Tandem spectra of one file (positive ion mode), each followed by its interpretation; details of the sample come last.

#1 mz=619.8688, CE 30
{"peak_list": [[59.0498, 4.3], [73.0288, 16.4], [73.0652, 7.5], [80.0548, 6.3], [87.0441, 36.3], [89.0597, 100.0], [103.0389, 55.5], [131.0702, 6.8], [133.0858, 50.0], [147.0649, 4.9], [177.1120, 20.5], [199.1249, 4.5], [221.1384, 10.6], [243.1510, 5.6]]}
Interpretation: Fragments with one fitting formula: 133.0858 C6H13O3+, 131.0702 C6H11O3+, 103.0389 C4H7O3+, 89.0597 C4H9O2+, 87.0441 C4H7O2+, 73.0652 C4H9O+, 73.0288 C3H5O2+. It comes off at 9.2 min.

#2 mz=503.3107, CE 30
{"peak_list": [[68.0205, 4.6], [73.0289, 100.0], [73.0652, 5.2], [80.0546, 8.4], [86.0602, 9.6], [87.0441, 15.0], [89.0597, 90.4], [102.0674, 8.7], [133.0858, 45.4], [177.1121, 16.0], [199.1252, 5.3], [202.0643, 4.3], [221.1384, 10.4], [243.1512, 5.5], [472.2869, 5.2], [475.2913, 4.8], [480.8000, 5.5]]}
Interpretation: Reads as multiply charged ion. This ion alone may not settle the call. Estimated probability 0.90. It comes off at 9.3 min.

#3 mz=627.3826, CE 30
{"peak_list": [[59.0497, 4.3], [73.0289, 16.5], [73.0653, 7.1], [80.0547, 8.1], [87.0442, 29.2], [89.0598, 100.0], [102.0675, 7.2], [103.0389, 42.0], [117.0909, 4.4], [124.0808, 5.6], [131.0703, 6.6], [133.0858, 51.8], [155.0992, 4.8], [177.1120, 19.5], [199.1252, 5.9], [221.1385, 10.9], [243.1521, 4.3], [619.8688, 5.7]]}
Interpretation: Fragments with one fitting formula: 133.0858 C6H13O3+, 131.0703 C6H11O3+, 103.0389 C4H7O3+, 89.0598 C4H9O2+, 87.0442 C4H7O2+, 73.0653 C4H9O+, 73.0289 C3H5O2+. The spectrum may be mixed. It comes off at 9.3 min.

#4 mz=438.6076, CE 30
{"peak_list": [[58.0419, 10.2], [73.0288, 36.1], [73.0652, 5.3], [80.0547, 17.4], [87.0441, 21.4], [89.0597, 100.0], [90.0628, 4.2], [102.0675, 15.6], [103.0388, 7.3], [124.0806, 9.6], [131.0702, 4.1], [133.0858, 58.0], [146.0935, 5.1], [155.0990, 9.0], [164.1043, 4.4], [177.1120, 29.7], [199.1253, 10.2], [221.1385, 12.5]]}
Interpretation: Fragments with one fitting formula: 133.0858 C6H13O3+, 103.0388 C4H7O3+, 89.0597 C4H9O2+, 87.0441 C4H7O2+, 73.0652 C4H9O+, 73.0288 C3H5O2+. The spectrum may be mixed. It comes off at 9.3 min.

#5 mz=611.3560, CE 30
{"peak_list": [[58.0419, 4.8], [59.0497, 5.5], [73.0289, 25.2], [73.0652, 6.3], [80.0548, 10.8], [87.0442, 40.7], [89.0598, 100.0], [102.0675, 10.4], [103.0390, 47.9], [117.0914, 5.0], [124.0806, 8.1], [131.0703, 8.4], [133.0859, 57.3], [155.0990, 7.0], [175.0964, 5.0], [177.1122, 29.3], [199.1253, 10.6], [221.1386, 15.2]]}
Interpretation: Tentative formulas, best first: C29H56O11P+ (score 0.51, explains 92%); C30H56ClO10+ (score 0.14, explains 89%); C36H51O8+ (score 0.12, explains 85%). If right, neutral C29H55O11P, [M+H]+. Under C29H56O11P+: assigned ions: 221.1386 C10H21O5+, 177.1122 C8H17O4+, 175.0964 C8H15O4+, 133.0859 C6H13O3+, 131.0703 C6H11O3+, 117.0914 C6H13O2+, 103.0390 C4H7O3+, 89.0598 C4H9O2+, 87.0442 C4H7O2+, 73.0652 C4H9O+, 73.0289 C3H5O2+, 59.0497 C3H7O+. It comes off at 9.3 min.

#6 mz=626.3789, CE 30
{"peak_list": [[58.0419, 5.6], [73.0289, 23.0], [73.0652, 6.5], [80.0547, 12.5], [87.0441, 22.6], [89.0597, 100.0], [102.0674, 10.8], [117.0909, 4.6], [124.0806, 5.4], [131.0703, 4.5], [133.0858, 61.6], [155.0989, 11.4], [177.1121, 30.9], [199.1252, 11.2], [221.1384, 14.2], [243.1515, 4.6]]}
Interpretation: Fragments with one fitting formula: 133.0858 C6H13O3+, 89.0597 C4H9O2+, 87.0441 C4H7O2+, 73.0652 C4H9O+, 73.0289 C3H5O2+. Tentative formulas, best first: C33H57NO8P+ (score 0.16, explains 89%). It comes off at 9.2 min.

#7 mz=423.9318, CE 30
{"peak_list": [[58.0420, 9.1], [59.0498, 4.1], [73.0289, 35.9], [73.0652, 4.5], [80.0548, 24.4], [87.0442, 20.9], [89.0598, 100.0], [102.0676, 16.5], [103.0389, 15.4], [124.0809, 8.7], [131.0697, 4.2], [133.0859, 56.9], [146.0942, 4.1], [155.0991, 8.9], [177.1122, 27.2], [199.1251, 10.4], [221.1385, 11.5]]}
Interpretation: Fragments with one fitting formula: 133.0859 C6H13O3+, 103.0389 C4H7O3+, 89.0598 C4H9O2+, 87.0442 C4H7O2+, 73.0289 C3H5O2+. The spectrum may be mixed. It comes off at 9.3 min.

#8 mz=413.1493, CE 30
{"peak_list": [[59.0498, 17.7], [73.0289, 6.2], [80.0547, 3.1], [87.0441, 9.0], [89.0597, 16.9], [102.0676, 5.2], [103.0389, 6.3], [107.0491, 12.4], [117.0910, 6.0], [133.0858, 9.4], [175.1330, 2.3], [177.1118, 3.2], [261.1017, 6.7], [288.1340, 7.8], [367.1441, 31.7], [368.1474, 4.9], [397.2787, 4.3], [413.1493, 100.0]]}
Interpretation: Neutral losses: CH2O2 to 367.1441. Fragments with one fitting formula: 133.0858 C6H13O3+, 117.0910 C6H13O2+, 107.0491 C7H7O+, 103.0389 C4H7O3+, 89.0597 C4H9O2+, 87.0441 C4H7O2+, 73.0289 C3H5O2+, 59.0498 C3H7O+. Tentative formulas, best first: C17H25N4O6S+ (score 0.09, explains 86%). It comes off at 9.3 min.

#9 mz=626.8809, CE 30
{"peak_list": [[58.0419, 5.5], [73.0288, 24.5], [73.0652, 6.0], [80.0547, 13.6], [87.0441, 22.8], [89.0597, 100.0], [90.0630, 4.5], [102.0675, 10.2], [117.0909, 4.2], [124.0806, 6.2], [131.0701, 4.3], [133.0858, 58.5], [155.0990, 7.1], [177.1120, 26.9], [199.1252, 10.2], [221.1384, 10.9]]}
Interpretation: Fragments with one fitting formula: 133.0858 C6H13O3+, 89.0597 C4H9O2+, 87.0441 C4H7O2+, 73.0652 C4H9O+, 73.0288 C3H5O2+. The spectrum may be mixed. It comes off at 9.3 min.

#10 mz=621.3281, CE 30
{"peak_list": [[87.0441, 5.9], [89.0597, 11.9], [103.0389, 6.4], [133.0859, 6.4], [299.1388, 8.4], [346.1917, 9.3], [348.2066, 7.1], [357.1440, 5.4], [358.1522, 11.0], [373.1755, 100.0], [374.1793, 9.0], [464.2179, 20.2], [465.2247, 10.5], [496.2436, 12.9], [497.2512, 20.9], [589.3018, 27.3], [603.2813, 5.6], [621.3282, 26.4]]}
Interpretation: Ion formula probably C34H45N4O7+. Estimated probability 0.74. It comes off at 9.3 min.
Peak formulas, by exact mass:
  621.3282 precursor
  589.3018 C33H41N4O6+ loss of CH4O
  497.2512 C27H35N3O6+•
  496.2436 C27H34N3O6+
  465.2247 C26H31N3O5+•
  464.2179 C26H30N3O5+
  373.1755 C20H25N2O5+
  358.1522 C19H22N2O5+•
  357.1440 C19H21N2O5+
  348.2066 C22H26N3O+
  346.1917 C22H24N3O+
  299.1388 C17H19N2O3+
  103.0389 C4H7O3+
  87.0441 C4H7O2+

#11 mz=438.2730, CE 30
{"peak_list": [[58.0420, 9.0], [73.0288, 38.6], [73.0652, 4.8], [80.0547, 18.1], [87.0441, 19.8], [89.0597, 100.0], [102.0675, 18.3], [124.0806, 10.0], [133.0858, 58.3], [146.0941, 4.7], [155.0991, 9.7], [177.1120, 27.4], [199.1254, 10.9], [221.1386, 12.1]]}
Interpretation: Reads as multiply charged ion. This ion alone may not settle the call. Estimated probability 0.90. It comes off at 9.3 min.

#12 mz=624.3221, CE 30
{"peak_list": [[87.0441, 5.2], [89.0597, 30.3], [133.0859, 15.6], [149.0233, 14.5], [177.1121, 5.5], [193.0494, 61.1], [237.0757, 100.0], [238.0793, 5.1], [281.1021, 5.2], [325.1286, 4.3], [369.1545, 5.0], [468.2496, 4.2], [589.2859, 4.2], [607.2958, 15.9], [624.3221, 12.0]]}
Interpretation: [M+NH4]+ of C28H46O14; a weak lead is O=C(OCCOCCOCCOCCOCCO)c1ccc(C(=O)OCCOCCOCCOCCOCCO)cc1 or something close to it. Estimated probability 0.51. It comes off at 9.3 min.
Ranked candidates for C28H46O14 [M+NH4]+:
  O=C(OCCOCCOCCOCCOCCO)c1ccc(C(=O)OCCOCCOCCOCCOCCO)cc1 (33%)
  O=C(OCCOCCOCCOCCOCCO)c1ccccc1C(=O)OCCOCCOCCOCCOCCO (in silico) (4%)
  other (63%)
Peak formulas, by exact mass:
  624.3221 precursor
  607.2958 C28H47O14+ loss of NH3
  589.2859 C28H45O13+ loss of H2O + NH3
  325.1286 C16H21O7+
  281.1021 C14H17O6+
  237.0757 C12H13O5+
  193.0494 C10H9O4+
  177.1121 C8H17O4+
  149.0233 C8H5O3+
  133.0859 C6H13O3+
  89.0597 C4H9O2+
  87.0441 C4H7O2+

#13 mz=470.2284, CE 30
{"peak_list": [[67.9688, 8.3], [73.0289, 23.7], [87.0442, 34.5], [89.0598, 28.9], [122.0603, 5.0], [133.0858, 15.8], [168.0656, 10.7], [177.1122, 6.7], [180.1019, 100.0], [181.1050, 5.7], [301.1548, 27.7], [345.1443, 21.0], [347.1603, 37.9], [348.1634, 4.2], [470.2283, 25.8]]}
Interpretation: Tentative formulas, best first: C25H32N3O6+ (score 0.59, explains 88%). If right, neutral C25H31N3O6, [M+H]+. Under C25H32N3O6+: fragments: 347.1603 C18H23N2O5+, 345.1443 C18H21N2O5+, 301.1548 C17H21N2O3+, 180.1019 C10H14NO2+, 168.0656 C8H10NO3+, 122.0603 C7H8NO+, 87.0442 C4H7O2+, 73.0289 C3H5O2+. The spectrum may be mixed. It comes off at 9.3 min.

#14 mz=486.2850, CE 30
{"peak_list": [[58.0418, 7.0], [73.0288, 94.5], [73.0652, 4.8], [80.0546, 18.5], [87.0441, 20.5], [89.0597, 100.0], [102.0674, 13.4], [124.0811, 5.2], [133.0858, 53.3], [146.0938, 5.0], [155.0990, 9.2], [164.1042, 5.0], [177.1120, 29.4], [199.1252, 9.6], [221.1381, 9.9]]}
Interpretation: Tentative formulas, best first: C28H40NO6+ (score 0.58, explains 76%). Under C28H40NO6+: fragments: 87.0441 C4H7O2+, 73.0652 C4H9O+, 73.0288 C3H5O2+. It comes off at 9.3 min.

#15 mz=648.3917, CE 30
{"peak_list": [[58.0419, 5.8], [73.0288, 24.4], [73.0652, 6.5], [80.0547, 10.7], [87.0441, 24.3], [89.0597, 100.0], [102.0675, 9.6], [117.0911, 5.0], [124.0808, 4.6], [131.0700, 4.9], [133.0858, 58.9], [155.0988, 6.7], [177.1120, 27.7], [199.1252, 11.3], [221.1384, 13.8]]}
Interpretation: Ion formula probably C32H58NO12+. The call may need more than this one scan. Estimated probability 0.51. It comes off at 9.3 min.
Peak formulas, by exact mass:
  221.1384 C10H21O5+
  177.1120 C8H17O4+
  133.0858 C6H13O3+
  131.0700 C6H11O3+
  117.0911 C6H13O2+
  89.0597 C4H9O2+
  87.0441 C4H7O2+
  73.0652 C4H9O+
  73.0288 C3H5O2+

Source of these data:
Instrument: Thermo Scientific Q Exactive Plus
